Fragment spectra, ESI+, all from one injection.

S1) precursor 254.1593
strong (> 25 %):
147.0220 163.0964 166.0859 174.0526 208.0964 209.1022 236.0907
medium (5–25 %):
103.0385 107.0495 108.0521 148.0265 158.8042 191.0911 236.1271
Precursor loses C2H7N to 209.1022, C3H9NO2 to 163.0964. Fragments with one fitting formula: 163.0964 C7H15O4+, 107.0495 C7H7O+. Retention time: 7.5 min.

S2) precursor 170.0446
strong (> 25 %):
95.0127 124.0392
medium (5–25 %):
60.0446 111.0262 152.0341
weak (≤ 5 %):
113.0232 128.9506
Likely N-(2-furoyl)glycine, O=C(O)CNC(=O)c1ccco1 (C7H7NO4, [M+H]+). Retention time: 7.5 min.
Chance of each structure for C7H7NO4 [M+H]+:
N-(2-furoyl)glycine, O=C(O)CNC(=O)c1ccco1 (72%)
something else (28%)
Peak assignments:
152.0341 = C7H6NO3+ (H2O lost)
124.0392 = C6H6NO2+ (CH2O2 lost)
95.0127 = C5H3O2+ from *C(=O)c1ccco1

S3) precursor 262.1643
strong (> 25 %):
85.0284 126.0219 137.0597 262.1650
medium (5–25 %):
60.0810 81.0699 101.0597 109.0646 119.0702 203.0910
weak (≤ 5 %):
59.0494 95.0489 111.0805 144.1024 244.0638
Tentative composition C12H24NO5+. A better scan would help confirm this. Retention time: 7.6 min.
Peak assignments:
262.1650 = precursor
203.0910 = C9H15O5+ (C3H9N lost)
137.0597 = C8H9O2+ (C4H15NO3 lost)
119.0702 = C5H11O3+ (C7H13NO2 lost)
109.0646 = C7H9O+ (C5H15NO4 lost)
101.0597 = C5H9O2+ (C7H15NO3 lost)
95.0489 = C6H7O+ (C6H17NO4 lost)
85.0284 = C4H5O2+ (C8H19NO3 lost)
81.0699 = C6H9+ (C6H15NO5 lost)
60.0810 = C3H10N+

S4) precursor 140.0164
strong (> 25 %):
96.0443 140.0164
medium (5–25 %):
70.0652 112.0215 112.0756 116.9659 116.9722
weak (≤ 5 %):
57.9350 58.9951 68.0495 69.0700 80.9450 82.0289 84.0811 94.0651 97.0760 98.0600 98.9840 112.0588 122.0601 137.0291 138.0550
Tentative composition C6H6NOS+. Retention time: 7.6 min.
Peak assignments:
140.0164 = precursor
112.0215 = C5H6NS+ (CO lost)
96.0443 = C5H6NO+ (CS lost)

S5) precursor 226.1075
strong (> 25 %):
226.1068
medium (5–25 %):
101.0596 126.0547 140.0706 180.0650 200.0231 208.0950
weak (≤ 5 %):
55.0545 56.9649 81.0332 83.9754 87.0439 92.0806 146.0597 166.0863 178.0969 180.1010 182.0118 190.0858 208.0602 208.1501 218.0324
Likely formula C11H15NO4 ([M+H]+, ion C11H16NO4+). A better scan would help confirm this. Retention time: 7.6 min.
Peak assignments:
226.1068 = precursor
190.0858 = C11H12NO2+ (2 H2O lost)
180.1010 = C10H14NO2+ (CH2O2 lost)
180.0650 = C9H10NO3+ (C2H6O lost)
166.0863 = C9H12NO2+ (C2H4O2 lost)
146.0597 = C9H8NO+ (C2H8O3 lost)
140.0706 = C7H10NO2+ (C4H6O2 lost)
126.0547 = C6H8NO2+ (C5H8O2 lost)
101.0596 = C5H9O2+ (C6H7NO2 lost)
87.0439 = C4H7O2+ (C7H9NO2 lost)
81.0332 = C5H5O+ (C6H11NO3 lost)
55.0545 = C4H7+ (C7H9NO4 lost)

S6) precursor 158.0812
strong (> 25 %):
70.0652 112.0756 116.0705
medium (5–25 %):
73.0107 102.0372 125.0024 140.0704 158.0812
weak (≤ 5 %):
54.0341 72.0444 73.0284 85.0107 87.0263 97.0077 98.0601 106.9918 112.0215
Likely N-acetylproline, CC(=O)N1CCCC1C(=O)O (C7H11NO3, [M+H]+). Class: Carboxylic acids and derivatives. Retention time: 7.6 min.
Chance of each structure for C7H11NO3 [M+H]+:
N-acetylproline, CC(=O)N1CCCC1C(=O)O (77%)
2-acetamidopent-4-enoic acid, C=CCC(NC(C)=O)C(=O)O (3%)
something else (20%)
Peak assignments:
158.0812 = precursor
140.0704 = C7H10NO2+ (H2O lost)
116.0705 = C5H10NO2+ (C2H2O lost)
112.0756 = C6H10NO+ (CH2O2 lost)
98.0601 = C5H8NO+ (C2H4O2 lost)
70.0652 = C4H8N+ pyrrolinium (proline/pyrrolidine immonium)

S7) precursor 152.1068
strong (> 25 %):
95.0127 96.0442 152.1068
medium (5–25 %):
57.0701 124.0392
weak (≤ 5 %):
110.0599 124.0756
Likely formula C9H13NO ([M+H]+, ion C9H14NO+). Retention time: 7.7 min.
Peak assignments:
152.1068 = precursor
124.0756 = C7H10NO+ (C2H4 lost)
110.0599 = C6H8NO+ (C3H6 lost)
96.0442 = C5H6NO+ (C4H8 lost)
57.0701 = C4H9+ (C5H5NO lost)

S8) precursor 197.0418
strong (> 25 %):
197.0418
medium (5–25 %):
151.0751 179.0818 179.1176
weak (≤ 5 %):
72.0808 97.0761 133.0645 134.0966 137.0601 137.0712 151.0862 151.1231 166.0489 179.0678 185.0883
Tentative composition C7H10NaO5+. This ion alone may not settle the call. Retention time: 7.7 min.

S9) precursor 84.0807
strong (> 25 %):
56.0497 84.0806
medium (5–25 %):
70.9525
Likely formula C5H9N ([M+H]+, ion C5H10N+). A better scan would help confirm this. Retention time: 7.7 min.
Chance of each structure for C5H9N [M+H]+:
Pentanenitrile, CCCCC#N (29%)
2-Methylbutyronitrile, CCC(C)C#N (6%)
1-methyl-1-azaspiro[2.2]pentane, CN1CC12CC2 (3%)
something else (62%)
Peak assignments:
84.0806 = precursor
56.0497 = C3H6N+ (C2H4 lost)

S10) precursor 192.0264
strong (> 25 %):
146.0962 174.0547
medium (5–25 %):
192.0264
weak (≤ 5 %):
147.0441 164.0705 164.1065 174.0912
The ion is C7H7NNaO4+. This ion alone may not settle the call. Retention time: 7.7 min.

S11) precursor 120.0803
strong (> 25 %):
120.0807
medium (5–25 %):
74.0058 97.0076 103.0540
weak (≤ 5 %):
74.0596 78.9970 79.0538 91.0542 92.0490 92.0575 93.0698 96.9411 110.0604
The ion is C8H10N+. Retention time: 7.7 min.

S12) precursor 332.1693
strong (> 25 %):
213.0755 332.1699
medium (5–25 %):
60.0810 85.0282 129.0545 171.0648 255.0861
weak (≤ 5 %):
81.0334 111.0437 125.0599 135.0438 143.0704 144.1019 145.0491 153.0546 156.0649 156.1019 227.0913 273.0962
Probably CAR 8:2;O3, C15H25NO7, as [M+H]+. Retention time: 7.7 min.
Peak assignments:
332.1699 = precursor
273.0962 = C12H17O7+ (C3H9N lost)
255.0861 = C12H15O6+ (C3H11NO lost)
227.0913 = C11H15O5+ (C4H11NO2 lost)
213.0755 = C10H13O5+ (C5H13NO2 lost)
171.0648 = C8H11O4+ (C7H15NO3 lost)
144.1019 = C7H14NO2+ (C8H12O5 lost)
135.0438 = C8H7O2+ (C7H19NO5 lost)
129.0545 = C6H9O3+
125.0599 = C7H9O2+
111.0437 = C6H7O2+
85.0282 = C4H5O2+
60.0810 = C3H10N+

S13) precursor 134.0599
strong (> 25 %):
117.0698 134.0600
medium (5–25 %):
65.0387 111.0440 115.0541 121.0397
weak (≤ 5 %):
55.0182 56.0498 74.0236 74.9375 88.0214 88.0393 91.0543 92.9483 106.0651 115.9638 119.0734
Tentative composition C8H8NO+. Retention time: 7.8 min.

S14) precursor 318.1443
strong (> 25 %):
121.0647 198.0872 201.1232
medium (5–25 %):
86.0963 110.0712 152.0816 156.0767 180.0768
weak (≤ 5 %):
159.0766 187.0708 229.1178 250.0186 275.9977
Likely formula C16H19N3O4 ([M+H]+, ion C16H20N3O4+). Retention time: 7.8 min.
Peak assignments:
198.0872 = C8H12N3O3+ (C8H8O lost)
180.0768 = C8H10N3O2+ (C8H10O2 lost)
156.0767 = C6H10N3O2+ (C10H10O2 lost)
152.0816 = C7H10N3O+ (C9H10O3 lost)
121.0647 = C8H9O+ (C8H11N3O3 lost)
110.0712 = C5H8N3+
86.0963 = C5H12N+

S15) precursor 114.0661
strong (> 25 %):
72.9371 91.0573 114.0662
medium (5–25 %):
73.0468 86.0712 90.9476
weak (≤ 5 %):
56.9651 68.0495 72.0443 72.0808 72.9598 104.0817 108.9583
Tentative composition C4H8N3O+. This spectrum alone may not be enough to confirm it. Retention time: 7.8 min.

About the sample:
Sample origin: Homo sapiens
Sample: treatment: smokers; material: urine; method: LC-MS/MS positive, data-dependent MS2 setting IE0
Dataset: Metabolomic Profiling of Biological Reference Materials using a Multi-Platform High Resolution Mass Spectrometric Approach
